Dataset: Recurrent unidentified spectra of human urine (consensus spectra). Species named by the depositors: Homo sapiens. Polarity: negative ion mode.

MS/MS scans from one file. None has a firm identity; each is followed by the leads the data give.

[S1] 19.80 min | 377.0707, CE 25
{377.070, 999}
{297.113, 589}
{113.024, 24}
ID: C18H17O7S-; most likely C18H18O7S as [M-H]-. No structure assigned. A better scan would help confirm this. Confidence 0.92.
Structure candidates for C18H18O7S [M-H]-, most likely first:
- Enterolactone 3''-sulfate, O=C1OCC(Cc2cccc(OS(=O)(=O)O)c2)C1Cc1cccc(O)c1 (0.35)
- Enterolactone 3'-sulfate, O=C1OCC(Cc2cccc(O)c2)C1Cc1cccc(OS(=O)(=O)O)c1 (0.30)
- none of these (0.35)
Peaks:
- m/z 297.113 C18H17O4- (SO3 lost)
- m/z 377.070 C18H17O7S- precursor

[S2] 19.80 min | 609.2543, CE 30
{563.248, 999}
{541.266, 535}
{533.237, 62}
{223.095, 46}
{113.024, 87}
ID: Best ion formula, uncertain: C30H41O13-. Confidence 0.69.
Peaks:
- m/z 113.024 C5H5O3-
- m/z 533.237 C28H37O10- (C2H4O3 lost)
- m/z 563.248 C29H39O11- (CH2O2 lost)

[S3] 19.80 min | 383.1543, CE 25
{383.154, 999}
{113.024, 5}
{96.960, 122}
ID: C19H27O6S-; most likely C19H28O6S as [M-H]-. No structure assigned. Likely class: Steroids and steroid derivatives. Confidence 0.82.
Structure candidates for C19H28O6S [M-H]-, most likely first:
- 3beta-sulfooxy-16alpha-hydroxy-androst-5-en-17-one, CC12CCC3C(CC=C4CC(OS(=O)(=O)O)CCC43C)C1CC(O)C2=O (0.25)
- CC12CCC3C(C(O)C=C4CC(OS(=O)(=O)O)CCC43C)C1CCC2=O (0.09)
- CC12CCC3C(CC=C4CC(O)(OS(=O)(=O)O)CCC43C)C1CCC2=O (0.05)
- 11-ketoetiocholanolone sulfate, CC12CC(=O)C3C(CCC4CC(OS(=O)(=O)O)CCC43C)C1CCC2=O (0.05)
- 19-hydroxy-17-oxoandrost-5-en-3-yl sulfuric acid, CC12CCC3C(CC=C4CC(OS(=O)(=O)O)CCC43CO)C1CCC2=O (0.04)
- none of these (0.52)
Peaks:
- m/z 96.960 HO4S-
- m/z 113.024 C5H5O3-
- m/z 383.154 C19H27O6S- precursor
